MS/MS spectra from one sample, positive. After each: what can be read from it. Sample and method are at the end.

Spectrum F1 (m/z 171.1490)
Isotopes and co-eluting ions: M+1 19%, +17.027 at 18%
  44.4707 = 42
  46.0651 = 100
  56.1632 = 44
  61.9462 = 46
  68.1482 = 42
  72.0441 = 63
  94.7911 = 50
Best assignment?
Likely formula C9H18N2O ([M+H]+, ion C9H19N2O+). Some main peaks are unassigned, so the spectrum may be mixed. Eluted at 18.4 min. CE 50.

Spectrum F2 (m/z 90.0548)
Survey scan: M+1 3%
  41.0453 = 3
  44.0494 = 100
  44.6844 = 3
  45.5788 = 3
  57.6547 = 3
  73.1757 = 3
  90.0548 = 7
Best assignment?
Likely formula C3H7NO2 ([M+H]+, ion C3H8NO2+). This scan alone may not settle the call. Estimated probability 0.71. Eluted at 18.4 min. CE 50.
Assigned peaks: 90.0548 C3H8NO2+ precursor; 44.0494 C2H6N+
Possible structures for C3H7NO2 [M+H]+ (probability): Alanine, CC(N)C(=O)O (31%); something else (69%)

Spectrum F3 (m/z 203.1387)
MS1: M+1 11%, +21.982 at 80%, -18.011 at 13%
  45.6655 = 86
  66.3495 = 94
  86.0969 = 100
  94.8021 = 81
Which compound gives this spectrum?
Composition C9H19N2O3+; not identified further. This scan alone may not settle the call. Some main peaks are unassigned, so the spectrum may be mixed. Eluted at 18.4 min. CE 50.

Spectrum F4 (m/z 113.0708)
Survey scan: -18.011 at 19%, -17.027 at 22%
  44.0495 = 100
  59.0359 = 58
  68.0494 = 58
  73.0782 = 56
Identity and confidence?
Likely formula C5H8N2O ([M+H]+, ion C5H9N2O+). Estimated probability 0.72. Eluted at 18.4 min. CE 50.
Assigned peaks: 68.0494 C4H6N+; 44.0495 C2H6N+

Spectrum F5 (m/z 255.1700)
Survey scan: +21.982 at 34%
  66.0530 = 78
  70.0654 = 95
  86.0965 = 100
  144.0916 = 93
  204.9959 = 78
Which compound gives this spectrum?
Best ion formula, uncertain: C13H23N2O3+. Some main peaks are unassigned, so the spectrum may be mixed. Eluted at 18.4 min. CE 50.

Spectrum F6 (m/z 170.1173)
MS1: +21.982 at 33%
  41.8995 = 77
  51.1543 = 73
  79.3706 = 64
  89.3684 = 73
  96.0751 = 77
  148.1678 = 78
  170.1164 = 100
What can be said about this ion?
Composition C9H16NO2+; not identified further. This scan alone may not settle the call. Some main peaks are unassigned, so the spectrum may be mixed. Eluted at 18.4 min. CE 50.

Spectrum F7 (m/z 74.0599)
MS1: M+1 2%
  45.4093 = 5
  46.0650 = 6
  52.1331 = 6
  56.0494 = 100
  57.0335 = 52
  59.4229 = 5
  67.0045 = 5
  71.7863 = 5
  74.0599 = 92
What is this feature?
Likely formula C3H7NO ([M+H]+, ion C3H8NO+). Estimated probability 0.89. Eluted at 18.4 min. CE 50.
Assigned peaks: 74.0599 C3H8NO+ precursor; 57.0335 C3H5O+; 56.0494 C3H6N+; 46.0650 C2H8N+
Possible structures for C3H7NO [M+H]+ (probability): Aminoacetone, CC(=O)CN (39%); Propanamide, CCC(N)=O (9%); 2-aminoprop-2-en-1-ol, C=C(N)CO (3%); something else (49%)

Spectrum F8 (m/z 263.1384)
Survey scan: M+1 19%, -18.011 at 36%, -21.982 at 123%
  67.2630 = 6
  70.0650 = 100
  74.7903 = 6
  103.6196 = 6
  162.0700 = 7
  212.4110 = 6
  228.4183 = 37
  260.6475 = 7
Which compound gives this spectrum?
Likely formula C14H18N2O3 ([M+H]+, ion C14H19N2O3+). This scan alone may not settle the call. Estimated probability 0.91. Eluted at 18.4 min. CE 50.
Assigned peaks: 70.0650 C4H8N+
Possible structures for C14H18N2O3 [M+H]+ (probability): Prolylyphenylalanine, O=C(O)C(Cc1ccccc1)NC(=O)C1CCCN1 (29%); something else (71%)

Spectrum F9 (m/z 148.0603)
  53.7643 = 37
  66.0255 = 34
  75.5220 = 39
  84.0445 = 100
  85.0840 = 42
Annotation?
Likely formula C5H9NO4 ([M+H]+, ion C5H10NO4+). Some main peaks are unassigned, so the spectrum may be mixed. The spectrum may be mixed. Eluted at 18.4 min. CE 50.

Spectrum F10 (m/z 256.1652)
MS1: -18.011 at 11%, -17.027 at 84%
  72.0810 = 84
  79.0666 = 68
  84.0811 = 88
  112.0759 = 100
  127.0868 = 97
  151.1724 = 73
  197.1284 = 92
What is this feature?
Likely formula C12H21N3O3 ([M+H]+, ion C12H22N3O3+). This scan alone may not settle the call. Estimated probability 0.78. Eluted at 18.4 min. CE 50.
Assigned peaks: 197.1284 C10H17N2O2+; 127.0868 C6H11N2O+; 112.0759 C6H10NO+; 84.0811 C5H10N+; 72.0810 C4H10N+

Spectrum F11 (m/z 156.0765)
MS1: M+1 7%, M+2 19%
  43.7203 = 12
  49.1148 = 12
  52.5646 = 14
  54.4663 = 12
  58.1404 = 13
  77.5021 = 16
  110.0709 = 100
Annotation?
Likely formula C6H9N3O2 ([M+H]+, ion C6H10N3O2+). This scan alone may not settle the call. Estimated probability 0.79. Eluted at 18.4 min. CE 50.
Assigned peaks: 110.0709 C5H8N3+
Possible structures for C6H9N3O2 [M+H]+ (probability): histidine, NC(Cc1c[nH]cn1)C(=O)O (33%); something else (67%)

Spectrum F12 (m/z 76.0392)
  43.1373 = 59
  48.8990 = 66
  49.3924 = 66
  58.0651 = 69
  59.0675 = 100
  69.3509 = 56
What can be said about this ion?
Best ion formula, uncertain: C2H6NO2+. Some main peaks are unassigned, so the spectrum may be mixed. Eluted at 18.4 min. CE 50.

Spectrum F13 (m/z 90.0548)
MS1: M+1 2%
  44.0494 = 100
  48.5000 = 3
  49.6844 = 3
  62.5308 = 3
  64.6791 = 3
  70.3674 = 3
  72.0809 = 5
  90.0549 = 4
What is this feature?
Tentatively Alanine, CC(N)C(=O)O (C3H7NO2, [M+H]+). Likely class: Carboxylic acids and derivatives. Estimated probability 0.51. Eluted at 18.4 min. CE 50.
Assigned peaks: 90.0549 C3H8NO2+ precursor; 44.0494 C2H6N+
Possible structures for C3H7NO2 [M+H]+ (probability): Alanine, CC(N)C(=O)O (51%); Sarcosine, CNCC(=O)O (13%); something else (36%)

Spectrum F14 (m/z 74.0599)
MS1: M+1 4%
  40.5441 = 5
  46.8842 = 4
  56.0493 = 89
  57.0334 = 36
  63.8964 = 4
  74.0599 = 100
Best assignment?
Likely formula C3H7NO ([M+H]+, ion C3H8NO+). Estimated probability 0.70. Eluted at 18.5 min. CE 50.
Assigned peaks: 74.0599 C3H8NO+ precursor; 57.0334 C3H5O+; 56.0493 C3H6N+
Possible structures for C3H7NO [M+H]+ (probability): 2-aminoprop-2-en-1-ol, C=C(N)CO (28%); Propanamide, CCC(N)=O (13%); N-Methylacetamide, CNC(C)=O (10%); 3-aminoprop-2-en-1-ol, NC=CCO (6%); something else (43%)

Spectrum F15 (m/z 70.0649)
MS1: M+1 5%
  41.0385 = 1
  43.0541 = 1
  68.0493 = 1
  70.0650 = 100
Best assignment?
Composition C4H8N+; not identified further. Estimated probability 0.99. Eluted at 18.4 min. CE 50.
Assigned peaks: 70.0650 C4H8N+ precursor; 43.0541 C3H7+; 41.0385 C3H5+

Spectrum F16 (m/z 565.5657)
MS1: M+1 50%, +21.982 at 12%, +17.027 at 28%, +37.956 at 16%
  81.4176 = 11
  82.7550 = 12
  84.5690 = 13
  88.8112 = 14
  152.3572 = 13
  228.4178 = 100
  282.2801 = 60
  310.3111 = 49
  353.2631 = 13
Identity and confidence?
Composition C36H73N2O2+; not identified further. Some main peaks are unassigned, so the spectrum may be mixed. Eluted at 18.4 min. CE 50.

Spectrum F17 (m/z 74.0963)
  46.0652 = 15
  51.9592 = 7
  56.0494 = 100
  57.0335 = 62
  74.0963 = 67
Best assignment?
Best ion formula, uncertain: C4H12N+. The spectrum may be mixed. Eluted at 18.4 min. CE 50.

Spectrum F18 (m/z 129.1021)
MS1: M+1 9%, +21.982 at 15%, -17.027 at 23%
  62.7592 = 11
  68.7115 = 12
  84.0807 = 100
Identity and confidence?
Likely formula C6H12N2O ([M+H]+, ion C6H13N2O+). This scan alone may not settle the call. Estimated probability 0.78. Eluted at 18.4 min. CE 50.
Assigned peaks: 84.0807 C5H10N+
Possible structures for C6H12N2O [M+H]+ (probability): NC1CCCCNC1=O (31%); something else (69%)

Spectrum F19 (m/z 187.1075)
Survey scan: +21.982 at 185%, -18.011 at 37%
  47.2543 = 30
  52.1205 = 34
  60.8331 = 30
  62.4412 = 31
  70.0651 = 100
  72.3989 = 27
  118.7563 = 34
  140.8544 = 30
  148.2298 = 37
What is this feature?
Composition C8H15N2O3+; not identified further. This scan alone may not settle the call. Some main peaks are unassigned, so the spectrum may be mixed. Eluted at 18.4 min. CE 50.

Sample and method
Species: Escherichia coli
Instrument: Thermo Orbitrap Exploris 240
Strain: clinical isolate
Time: 4 h
Material: culture supernatant
Dose: 4x MIC
Data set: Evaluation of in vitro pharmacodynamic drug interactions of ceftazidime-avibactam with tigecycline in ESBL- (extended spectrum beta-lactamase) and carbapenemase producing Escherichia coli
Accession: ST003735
